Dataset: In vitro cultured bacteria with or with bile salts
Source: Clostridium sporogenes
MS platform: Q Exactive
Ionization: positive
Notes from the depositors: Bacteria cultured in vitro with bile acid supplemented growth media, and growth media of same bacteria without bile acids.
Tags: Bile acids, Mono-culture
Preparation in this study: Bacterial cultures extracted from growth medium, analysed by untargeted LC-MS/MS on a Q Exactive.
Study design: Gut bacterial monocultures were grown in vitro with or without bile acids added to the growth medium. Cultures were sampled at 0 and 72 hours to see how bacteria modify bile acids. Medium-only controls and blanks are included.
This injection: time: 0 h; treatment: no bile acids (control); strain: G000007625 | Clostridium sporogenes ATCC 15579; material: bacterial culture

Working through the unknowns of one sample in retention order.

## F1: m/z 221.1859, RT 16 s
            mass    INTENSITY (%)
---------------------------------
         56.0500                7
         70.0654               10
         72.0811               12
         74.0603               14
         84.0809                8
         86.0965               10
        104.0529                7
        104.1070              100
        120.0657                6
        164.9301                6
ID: Candidate ion formulas, none certain: C10H25N2O3+ 0.60. Under C10H25N2O3+: assigned ions: 120.0657 C4H10NO3+, 104.1070 C5H14NO+, 86.0965 C5H12N+, 84.0809 C5H10N+, 74.0603 C3H8NO+, 72.0811 C4H10N+, 70.0654 C4H8N+, 56.0500 C3H6N+.

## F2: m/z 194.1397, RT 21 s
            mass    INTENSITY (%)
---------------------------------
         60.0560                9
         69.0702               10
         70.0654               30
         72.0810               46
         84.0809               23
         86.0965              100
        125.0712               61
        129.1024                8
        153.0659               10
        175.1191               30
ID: Low-mass fragments fit 125.0712 C6H9N2O+, 86.0965 C5H12N+, 72.0810 C4H10N+.

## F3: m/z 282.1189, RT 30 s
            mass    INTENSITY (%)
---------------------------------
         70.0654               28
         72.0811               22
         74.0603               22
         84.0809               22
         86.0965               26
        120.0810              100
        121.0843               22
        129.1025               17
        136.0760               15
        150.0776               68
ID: Precursor loses C5H8O4 to 150.0776. Low-mass fragments fit 150.0776 C6H8N5+, 86.0965 C5H12N+, 84.0809 C5H10N+, 74.0603 C3H8NO+, 72.0811 C4H10N+, 70.0654 C4H8N+. Candidate ion formulas, none certain: C11H16N5O4+ 0.15.

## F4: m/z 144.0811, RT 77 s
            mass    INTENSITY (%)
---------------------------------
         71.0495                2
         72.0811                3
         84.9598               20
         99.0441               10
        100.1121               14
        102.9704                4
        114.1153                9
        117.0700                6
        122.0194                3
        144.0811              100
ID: Best ion formula, uncertain: C10H10N+. Possibly formed in the source.

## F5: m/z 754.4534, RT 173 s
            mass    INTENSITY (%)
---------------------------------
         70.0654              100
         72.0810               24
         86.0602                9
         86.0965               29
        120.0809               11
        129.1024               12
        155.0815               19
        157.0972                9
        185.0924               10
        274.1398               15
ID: Low-mass fragments fit 157.0972 C7H13N2O2+, 155.0815 C7H11N2O2+, 120.0809 C8H10N+, 86.0965 C5H12N+, 86.0602 C4H8NO+, 72.0810 C4H10N+, 70.0654 C4H8N+.

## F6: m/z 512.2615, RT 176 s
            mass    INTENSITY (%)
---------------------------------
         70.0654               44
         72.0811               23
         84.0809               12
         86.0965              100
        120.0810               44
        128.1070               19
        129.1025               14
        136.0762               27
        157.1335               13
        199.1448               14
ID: Low-mass fragments fit 157.1335 C8H17N2O+, 136.0762 C8H10NO+, 128.1070 C7H14NO+, 120.0810 C8H10N+, 86.0965 C5H12N+, 84.0809 C5H10N+, 72.0811 C4H10N+, 70.0654 C4H8N+.

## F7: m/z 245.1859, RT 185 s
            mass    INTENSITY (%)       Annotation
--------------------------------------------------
         70.0655               13         C4H8N+
         72.0810                7        C4H10N+
         86.0965              100        C5H12N+
        120.0810               37        C8H10N+
        124.0872               16
        169.1337                7 C9H17N2O+ (loss of C3H8O2)
        174.1284                9 C12H16N+ (loss of H9NO3)
        197.1288               32 C10H17N2O2+ (loss of C2H8O)
        219.1492                8
        245.1854                9      precursor
ID: Ion C12H25N2O3+, likely [M+H]+ of C12H24N2O3; structure open. Likely class: Carboxylic acids and derivatives. Confidence 0.88.

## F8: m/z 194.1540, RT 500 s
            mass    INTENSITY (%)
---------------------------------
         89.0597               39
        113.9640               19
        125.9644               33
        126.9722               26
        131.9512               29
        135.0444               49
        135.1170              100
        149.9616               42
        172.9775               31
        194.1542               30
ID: Best ion formula, uncertain: C12H20NO+. A better scan would help confirm this. Some main peaks are unassigned, so the spectrum may be mixed.
